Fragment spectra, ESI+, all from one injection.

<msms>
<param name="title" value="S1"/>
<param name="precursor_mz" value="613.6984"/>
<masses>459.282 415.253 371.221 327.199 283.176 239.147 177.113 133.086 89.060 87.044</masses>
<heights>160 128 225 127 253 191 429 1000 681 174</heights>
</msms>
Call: By mass alone: 89.060 C4H9O2+, 87.044 C4H7O2+. Commonly read as 89.060 (polyethylene glycol unit), though other structures fit. tR 202 s.

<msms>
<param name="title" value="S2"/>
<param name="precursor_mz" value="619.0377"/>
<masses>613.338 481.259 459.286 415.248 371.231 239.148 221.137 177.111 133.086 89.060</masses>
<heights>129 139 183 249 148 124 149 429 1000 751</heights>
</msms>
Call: By mass alone: 89.060 C4H9O2+. Commonly read as 89.060 (polyethylene glycol unit), though other structures fit. tR 202 s.

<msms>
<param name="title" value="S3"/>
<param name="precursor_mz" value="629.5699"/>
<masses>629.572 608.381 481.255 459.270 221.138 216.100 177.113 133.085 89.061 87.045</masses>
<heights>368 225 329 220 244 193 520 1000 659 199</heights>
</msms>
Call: Best ion formula, uncertain: C38H77O6+. tR 202 s.

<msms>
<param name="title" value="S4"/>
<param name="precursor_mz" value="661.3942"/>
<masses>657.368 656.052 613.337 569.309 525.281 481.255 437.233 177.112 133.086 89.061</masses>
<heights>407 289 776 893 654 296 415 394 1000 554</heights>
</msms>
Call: By mass alone: 89.061 C4H9O2+. Commonly read as 89.061 (polyethylene glycol unit), though other structures fit. tR 202 s.

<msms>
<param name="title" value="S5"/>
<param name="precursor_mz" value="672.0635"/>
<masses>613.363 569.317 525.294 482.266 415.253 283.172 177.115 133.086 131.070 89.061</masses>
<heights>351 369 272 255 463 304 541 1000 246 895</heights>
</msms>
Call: By mass alone: 89.061 C4H9O2+. Commonly read as 89.061 (polyethylene glycol unit), though other structures fit. tR 202 s.

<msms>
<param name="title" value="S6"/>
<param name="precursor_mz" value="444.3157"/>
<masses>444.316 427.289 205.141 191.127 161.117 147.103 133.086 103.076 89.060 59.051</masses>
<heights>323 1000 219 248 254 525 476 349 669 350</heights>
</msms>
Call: Likely formula C20H42O9 ([M+NH4]+, ion C20H46NO9+). Class: Organooxygen compounds. tR 203 s.
Assigned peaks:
  m/z 444.316 C20H46NO9+ (precursor)
  m/z 427.289 C20H43O9+ loss of NH3
  m/z 161.117 C8H17O3+
  m/z 147.103 C7H15O3+
  m/z 133.086 C6H13O3+
  m/z 103.076 C5H11O2+
  m/z 89.060 C4H9O2+

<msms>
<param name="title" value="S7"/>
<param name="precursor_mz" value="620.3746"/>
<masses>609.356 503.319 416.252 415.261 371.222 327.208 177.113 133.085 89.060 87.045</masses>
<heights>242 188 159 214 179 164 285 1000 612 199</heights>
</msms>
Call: By mass alone: 89.060 C4H9O2+, 87.045 C4H7O2+. Commonly read as 89.060 (polyethylene glycol unit), though other structures fit. tR 203 s.

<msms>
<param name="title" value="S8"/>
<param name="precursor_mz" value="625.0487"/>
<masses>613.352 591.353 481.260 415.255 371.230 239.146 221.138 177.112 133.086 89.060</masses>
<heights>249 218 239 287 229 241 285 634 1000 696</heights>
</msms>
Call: By mass alone: 89.060 C4H9O2+. Commonly read as 89.060 (polyethylene glycol unit), though other structures fit. tR 203 s.

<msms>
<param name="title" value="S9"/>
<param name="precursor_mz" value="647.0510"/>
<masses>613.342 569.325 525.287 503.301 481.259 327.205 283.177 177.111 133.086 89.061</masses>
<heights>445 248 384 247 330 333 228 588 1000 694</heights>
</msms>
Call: By mass alone: 89.061 C4H9O2+. Commonly read as 89.061 (polyethylene glycol unit), though other structures fit. tR 203 s.

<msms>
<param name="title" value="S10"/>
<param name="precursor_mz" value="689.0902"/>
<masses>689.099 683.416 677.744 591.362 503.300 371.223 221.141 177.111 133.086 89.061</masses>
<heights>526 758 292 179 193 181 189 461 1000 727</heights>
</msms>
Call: By mass alone: 89.061 C4H9O2+. Commonly read as 89.061 (polyethylene glycol unit), though other structures fit. tR 203 s.

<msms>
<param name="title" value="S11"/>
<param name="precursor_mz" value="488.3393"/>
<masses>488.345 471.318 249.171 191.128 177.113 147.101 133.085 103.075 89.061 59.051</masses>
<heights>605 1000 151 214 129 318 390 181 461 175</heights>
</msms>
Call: Likely formula C22H46O10 ([M+NH4]+, ion C22H50NO10+). Class: Organooxygen compounds. tR 204 s.
Assigned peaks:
  m/z 488.345 C22H50NO10+ (precursor)
  m/z 471.318 C22H47O10+ loss of NH3
  m/z 249.171 C12H25O5+
  m/z 191.128 C9H19O4+
  m/z 177.113 C8H17O4+
  m/z 133.085 C6H13O3+
  m/z 103.075 C5H11O2+
  m/z 89.061 C4H9O2+
Structure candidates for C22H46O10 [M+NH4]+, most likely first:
  CCCOCCOCCOCCOCCOCCOCCOCCOCCOCCOC 0.30
  COCCOCCOCCOCCOCCOCCOCCOCCOCCOC(C)C 0.05
  other 0.65

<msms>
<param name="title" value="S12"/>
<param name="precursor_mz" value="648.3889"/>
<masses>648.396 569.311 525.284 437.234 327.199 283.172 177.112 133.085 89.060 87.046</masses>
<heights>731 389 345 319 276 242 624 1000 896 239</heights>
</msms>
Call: By mass alone: 89.060 C4H9O2+, 87.046 C4H7O2+. Commonly read as 89.060 (polyethylene glycol unit), though other structures fit. tR 204 s.

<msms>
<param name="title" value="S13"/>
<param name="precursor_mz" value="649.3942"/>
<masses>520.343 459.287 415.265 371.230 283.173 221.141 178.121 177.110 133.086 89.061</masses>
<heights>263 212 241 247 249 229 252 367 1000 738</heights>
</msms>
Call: By mass alone: 89.061 C4H9O2+. Commonly read as 89.061 (polyethylene glycol unit), though other structures fit. tR 204 s.

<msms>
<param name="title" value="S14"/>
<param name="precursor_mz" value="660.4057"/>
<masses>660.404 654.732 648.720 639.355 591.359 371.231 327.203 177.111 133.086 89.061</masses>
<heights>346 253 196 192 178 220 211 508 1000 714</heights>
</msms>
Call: By mass alone: 89.061 C4H9O2+. Commonly read as 89.061 (polyethylene glycol unit), though other structures fit. tR 204 s.

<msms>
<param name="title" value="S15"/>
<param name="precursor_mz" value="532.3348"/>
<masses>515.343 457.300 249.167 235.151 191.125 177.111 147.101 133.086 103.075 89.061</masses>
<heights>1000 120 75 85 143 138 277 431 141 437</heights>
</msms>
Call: By mass alone: 89.061 C4H9O2+. Commonly read as 89.061 (polyethylene glycol unit), though other structures fit. tR 205 s.

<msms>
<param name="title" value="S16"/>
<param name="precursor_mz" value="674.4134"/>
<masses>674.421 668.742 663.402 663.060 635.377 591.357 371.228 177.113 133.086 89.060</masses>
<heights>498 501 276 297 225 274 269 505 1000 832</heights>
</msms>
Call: By mass alone: 89.060 C4H9O2+. Commonly read as 89.060 (polyethylene glycol unit), though other structures fit. tR 205 s.

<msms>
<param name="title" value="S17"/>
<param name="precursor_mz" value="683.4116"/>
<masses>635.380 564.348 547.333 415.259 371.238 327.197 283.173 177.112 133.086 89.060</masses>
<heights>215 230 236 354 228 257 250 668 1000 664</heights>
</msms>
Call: By mass alone: 89.060 C4H9O2+. Commonly read as 89.060 (polyethylene glycol unit), though other structures fit. tR 205 s.

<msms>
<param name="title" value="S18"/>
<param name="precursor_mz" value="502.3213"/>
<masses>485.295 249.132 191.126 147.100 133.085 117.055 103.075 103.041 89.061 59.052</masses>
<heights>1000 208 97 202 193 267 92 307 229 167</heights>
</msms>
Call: By mass alone: 117.055 C5H9O3+, 89.061 C4H9O2+. Commonly read as 89.061 (polyethylene glycol unit), though other structures fit. tR 206 s.

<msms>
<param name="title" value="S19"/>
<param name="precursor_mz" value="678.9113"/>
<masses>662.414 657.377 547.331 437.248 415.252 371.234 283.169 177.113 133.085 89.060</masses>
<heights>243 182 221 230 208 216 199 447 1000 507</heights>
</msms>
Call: By mass alone: 89.060 C4H9O2+. Commonly read as 89.060 (polyethylene glycol unit), though other structures fit. tR 207 s.

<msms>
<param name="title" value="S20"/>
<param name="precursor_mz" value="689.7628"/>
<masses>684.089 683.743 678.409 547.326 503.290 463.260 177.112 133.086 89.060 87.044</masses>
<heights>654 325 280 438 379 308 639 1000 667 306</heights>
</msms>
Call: By mass alone: 89.060 C4H9O2+, 87.044 C4H7O2+. Commonly read as 89.060 (polyethylene glycol unit), though other structures fit. tR 207 s.

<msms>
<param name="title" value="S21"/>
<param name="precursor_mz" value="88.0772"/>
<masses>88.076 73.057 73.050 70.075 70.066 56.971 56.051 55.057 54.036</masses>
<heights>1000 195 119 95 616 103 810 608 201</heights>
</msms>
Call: Likely formula C4H9NO ([M+H]+, ion C4H10NO+). tR 207 s.
Assigned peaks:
  m/z 88.076 C4H10NO+ (precursor)
  m/z 70.066 C4H8N+ loss of H2O
  m/z 56.051 C3H6N+ loss of CH4O
Structure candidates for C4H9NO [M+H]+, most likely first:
  Isobutyramide, CC(C)C(N)=O 0.10
  2-(1-Aziridinyl)ethanol, OCCN1CC1 0.10
  1-methoxypropan-2-imine, COCC(C)=N 0.08
  1-hydroxy-2,2-dimethylaziridine, CC1(C)CN1O 0.07
  1-hydroxy-2,3-dimethylaziridine, CC1C(C)N1O 0.05
  other 0.60

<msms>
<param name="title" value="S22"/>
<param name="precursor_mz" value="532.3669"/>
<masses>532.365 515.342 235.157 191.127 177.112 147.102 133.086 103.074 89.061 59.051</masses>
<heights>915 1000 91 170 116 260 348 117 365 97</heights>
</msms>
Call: Precursor loses NH3 to 515.342. By mass alone: 89.061 C4H9O2+. Commonly read as 89.061 (polyethylene glycol unit), though other structures fit. tR 208 s.

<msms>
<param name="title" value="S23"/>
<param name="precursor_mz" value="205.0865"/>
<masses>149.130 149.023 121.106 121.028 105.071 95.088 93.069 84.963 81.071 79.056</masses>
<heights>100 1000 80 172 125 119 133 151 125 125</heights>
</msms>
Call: Best ion formula, uncertain: C12H13O3+. tR 209 s.
Assigned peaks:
  m/z 149.023 C8H5O3+ loss of C4H8
  m/z 121.028 C7H5O2+ loss of C5H8O
  m/z 105.071 C8H9+
  m/z 93.069 C7H9+
  m/z 81.071 C6H9+

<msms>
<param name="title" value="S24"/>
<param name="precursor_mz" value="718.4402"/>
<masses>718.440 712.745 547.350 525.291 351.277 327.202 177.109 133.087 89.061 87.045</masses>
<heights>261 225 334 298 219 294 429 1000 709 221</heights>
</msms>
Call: By mass alone: 89.061 C4H9O2+, 87.045 C4H7O2+. Commonly read as 89.061 (polyethylene glycol unit), though other structures fit. tR 209 s.

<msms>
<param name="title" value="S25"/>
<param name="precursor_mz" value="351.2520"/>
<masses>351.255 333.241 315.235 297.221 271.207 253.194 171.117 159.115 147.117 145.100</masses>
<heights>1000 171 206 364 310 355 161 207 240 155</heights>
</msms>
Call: Likely formula C21H34O4 ([M+H]+, ion C21H35O4+). Class: Steroids and steroid derivatives. This scan alone may not settle the call. tR 210 s.
Assigned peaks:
  m/z 351.255 C21H35O4+ (precursor)
  m/z 333.241 C21H33O3+ loss of H2O
  m/z 315.235 C21H31O2+ loss of 2 H2O
  m/z 297.221 C21H29O+ loss of 3 H2O
  m/z 271.207 C19H27O+ loss of C2H8O3
  m/z 171.117 C13H15+
  m/z 147.117 C11H15+
Structure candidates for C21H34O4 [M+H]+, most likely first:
  3alpha,20alpha,21-Trihydroxy-5beta-pregnane-11-one, CC12CC(=O)C3C(CCC4CC(O)CCC43C)C1CCC2C(O)CO 0.27
  Pregnanetriolone, CC(O)C1(O)CCC2C3CCC4CC(O)CCC4(C)C3C(=O)CC21C 0.06
  other 0.67

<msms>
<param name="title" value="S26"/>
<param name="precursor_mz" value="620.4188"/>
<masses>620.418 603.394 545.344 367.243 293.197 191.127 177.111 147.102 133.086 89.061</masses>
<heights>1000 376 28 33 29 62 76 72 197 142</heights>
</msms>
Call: Precursor loses NH3 to 603.394. By mass alone: 89.061 C4H9O2+. Commonly read as 89.061 (polyethylene glycol unit), though other structures fit. tR 210 s.

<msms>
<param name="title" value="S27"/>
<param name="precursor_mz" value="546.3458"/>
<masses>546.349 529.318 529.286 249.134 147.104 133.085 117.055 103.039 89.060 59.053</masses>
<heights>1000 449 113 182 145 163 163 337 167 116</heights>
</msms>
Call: By mass alone: 117.055 C5H9O3+, 103.039 C4H7O3+, 89.060 C4H9O2+. Commonly read as 89.060 (polyethylene glycol unit), though other structures fit. tR 211 s.

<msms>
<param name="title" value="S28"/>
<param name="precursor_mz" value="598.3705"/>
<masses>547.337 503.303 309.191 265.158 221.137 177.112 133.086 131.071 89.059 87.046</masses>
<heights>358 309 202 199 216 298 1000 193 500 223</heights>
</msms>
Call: Best ion formula, uncertain: C26H57NNaO12+. This ion alone may not settle the call. tR 211 s.
Assigned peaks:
  m/z 309.191 C14H29O7+
  m/z 177.112 C8H17O4+
  m/z 133.086 C6H13O3+
  m/z 131.071 C6H11O3+
  m/z 89.059 C4H9O2+
  m/z 87.046 C4H7O2+

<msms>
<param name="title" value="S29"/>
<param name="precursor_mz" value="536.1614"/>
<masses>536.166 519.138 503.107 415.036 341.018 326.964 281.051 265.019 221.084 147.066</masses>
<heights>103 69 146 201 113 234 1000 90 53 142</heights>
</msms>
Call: Likely siloxane background ion. tR 212 s.

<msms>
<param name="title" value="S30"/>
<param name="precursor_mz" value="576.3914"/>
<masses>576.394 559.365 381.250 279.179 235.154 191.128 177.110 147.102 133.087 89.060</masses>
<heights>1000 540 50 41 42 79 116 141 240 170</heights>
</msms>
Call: Likely formula C26H54O12 ([M+NH4]+, ion C26H58NO12+). tR 212 s.

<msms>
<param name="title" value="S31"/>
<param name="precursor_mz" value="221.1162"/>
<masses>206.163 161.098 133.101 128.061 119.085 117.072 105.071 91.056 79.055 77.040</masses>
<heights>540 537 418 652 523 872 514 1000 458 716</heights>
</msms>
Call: Composition C13H17O3+; not identified further. tR 213 s.

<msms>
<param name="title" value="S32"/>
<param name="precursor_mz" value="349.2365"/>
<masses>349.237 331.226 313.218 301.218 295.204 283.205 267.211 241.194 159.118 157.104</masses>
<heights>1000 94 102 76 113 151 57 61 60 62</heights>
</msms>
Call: [M+H]+ of C21H32O4, probably Alfadolone, CC12CC(=O)C3C(CCC4CC(O)CCC43C)C1CCC2C(=O)CO. tR 213 s.
Assigned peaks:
  m/z 349.237 C21H33O4+ (precursor)
  m/z 331.226 C21H31O3+ loss of H2O
  m/z 313.218 C21H29O2+ loss of 2 H2O
  m/z 301.218 C20H29O2+ loss of CH4O2
  m/z 283.205 C20H27O+ loss of CH6O3
  m/z 267.211 C20H27+ loss of CH6O4
  m/z 241.194 C18H25+
  m/z 159.118 C12H15+
Structure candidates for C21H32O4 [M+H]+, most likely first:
  Alfadolone, CC12CC(=O)C3C(CCC4CC(O)CCC43C)C1CCC2C(=O)CO 0.81
  other 0.19

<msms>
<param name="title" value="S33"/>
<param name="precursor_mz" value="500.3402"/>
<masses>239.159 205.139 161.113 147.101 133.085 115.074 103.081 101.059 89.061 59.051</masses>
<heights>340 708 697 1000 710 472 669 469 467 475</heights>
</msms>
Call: By mass alone: 89.061 C4H9O2+. Commonly read as 89.061 (polyethylene glycol unit), though other structures fit. tR 214 s.

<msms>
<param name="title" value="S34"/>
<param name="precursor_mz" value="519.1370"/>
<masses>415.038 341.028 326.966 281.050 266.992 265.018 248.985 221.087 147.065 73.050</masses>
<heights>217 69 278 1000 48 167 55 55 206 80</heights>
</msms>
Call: Likely siloxane background ion. tR 216 s.

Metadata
Organism: Homo sapiens
MS platform: Q-Tof Premier
Study design: Serum metabolomics of human samples analysed by LC-MS on a Q-Tof Premier.
Material: serum
Method: Q-Tof Premier
Title: serum metabolomics
Tags: serum, metabolomics
